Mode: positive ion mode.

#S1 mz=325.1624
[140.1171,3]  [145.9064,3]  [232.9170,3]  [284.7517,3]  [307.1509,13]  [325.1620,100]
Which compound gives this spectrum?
Tentative composition C15H26NaO6+. It comes off at 113 s.

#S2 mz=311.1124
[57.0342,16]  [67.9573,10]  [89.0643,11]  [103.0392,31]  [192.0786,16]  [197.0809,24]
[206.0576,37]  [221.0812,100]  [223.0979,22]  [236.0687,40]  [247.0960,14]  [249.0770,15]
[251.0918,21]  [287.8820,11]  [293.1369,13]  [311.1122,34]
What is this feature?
Tentative composition C15H19O7+. A better scan would help confirm this. Confidence 0.77. It comes off at 117 s.

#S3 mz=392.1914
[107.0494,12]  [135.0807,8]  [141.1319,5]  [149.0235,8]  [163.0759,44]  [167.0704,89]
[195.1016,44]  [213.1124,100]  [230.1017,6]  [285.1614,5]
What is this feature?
Peaks explained: 213.1124 C11H17O4+, 195.1016 C11H15O3+, 167.0704 C9H11O3+. [M+NH4]+ of C17H26O9; a weak lead is Dihydrosyringin, COc1cc(CCCO)cc(OC)c1OC1OC(CO)C(O)C(O)C1O or something close to it. Confidence 0.60. It comes off at 118 s.
Possible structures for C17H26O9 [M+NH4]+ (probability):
  60% Dihydrosyringin, COc1cc(CCCO)cc(OC)c1OC1OC(CO)C(O)C(O)C1O
  40% none of these

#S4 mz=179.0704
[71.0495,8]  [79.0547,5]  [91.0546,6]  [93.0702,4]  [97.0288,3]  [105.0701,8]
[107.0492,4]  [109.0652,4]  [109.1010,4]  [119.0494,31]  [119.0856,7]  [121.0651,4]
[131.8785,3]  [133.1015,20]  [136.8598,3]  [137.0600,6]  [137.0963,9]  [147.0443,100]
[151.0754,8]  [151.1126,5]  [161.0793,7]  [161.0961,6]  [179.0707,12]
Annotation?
Fragment formulas: 147.0443 C9H7O2+, 119.0494 C8H7O+. [M+H]+ of C10H10O3; a weak lead is Methyl 4-hydroxycinnamate, COC(=O)C=Cc1ccc(O)cc1 or something close to it. Confidence 0.53. It comes off at 95 s.
Possible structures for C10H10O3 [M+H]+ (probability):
  39% Methyl 4-hydroxycinnamate, COC(=O)C=Cc1ccc(O)cc1
  7% Coniferyl aldehyde, COc1cc(C=CC=O)ccc1O
  54% none of these

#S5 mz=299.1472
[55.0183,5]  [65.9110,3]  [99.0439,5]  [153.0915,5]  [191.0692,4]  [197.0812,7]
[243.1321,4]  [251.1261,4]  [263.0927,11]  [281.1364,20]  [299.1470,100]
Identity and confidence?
Tentative composition C13H24NaO6+. A better scan would help confirm this. Confidence 0.70. It comes off at 108 s.

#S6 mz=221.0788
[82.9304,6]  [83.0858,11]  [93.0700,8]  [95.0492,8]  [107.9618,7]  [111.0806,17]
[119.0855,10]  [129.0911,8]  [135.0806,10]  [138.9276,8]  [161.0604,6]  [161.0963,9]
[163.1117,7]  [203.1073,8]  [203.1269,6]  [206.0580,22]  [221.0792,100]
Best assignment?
Ion formula C10H14NaO4+; adduct and structure open. This ion alone may not settle the call. Confidence 0.91. It comes off at 119 s.

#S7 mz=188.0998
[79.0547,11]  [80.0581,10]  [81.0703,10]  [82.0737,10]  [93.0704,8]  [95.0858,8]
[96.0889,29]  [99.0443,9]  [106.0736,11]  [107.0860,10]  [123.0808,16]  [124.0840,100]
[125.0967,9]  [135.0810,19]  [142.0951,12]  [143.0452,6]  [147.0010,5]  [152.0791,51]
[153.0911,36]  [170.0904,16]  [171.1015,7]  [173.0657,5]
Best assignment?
Ion formula C9H15O4+; adduct and structure open. What was isolated is the M+1 isotope of that ion. It comes off at 121 s.

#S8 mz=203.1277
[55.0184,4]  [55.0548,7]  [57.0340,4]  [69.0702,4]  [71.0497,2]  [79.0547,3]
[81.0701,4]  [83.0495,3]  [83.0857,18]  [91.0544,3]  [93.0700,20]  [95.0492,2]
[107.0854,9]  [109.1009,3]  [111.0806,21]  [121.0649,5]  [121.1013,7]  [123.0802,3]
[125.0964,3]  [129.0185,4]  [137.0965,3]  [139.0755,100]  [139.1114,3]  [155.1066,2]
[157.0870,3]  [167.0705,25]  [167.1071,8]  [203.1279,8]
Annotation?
Main product ions: 139.0755 C8H11O2+, 111.0806 C7H11O+, 93.0700 C7H9+, 83.0857 C6H11+. [M+H]+ of C10H18O4; a weak lead is Sebacic acid, O=C(O)CCCCCCCCC(=O)O or something close to it. Confidence 0.52. It comes off at 109 s.
Possible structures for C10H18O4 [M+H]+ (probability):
  43% Sebacic acid, O=C(O)CCCCCCCCC(=O)O
  57% none of these

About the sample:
Organism or sample type: Homo sapiens
Mass spectrometer: Q Exactive
Sample: material: skin swab
Title: Pharm vs Control Skin study
Accession: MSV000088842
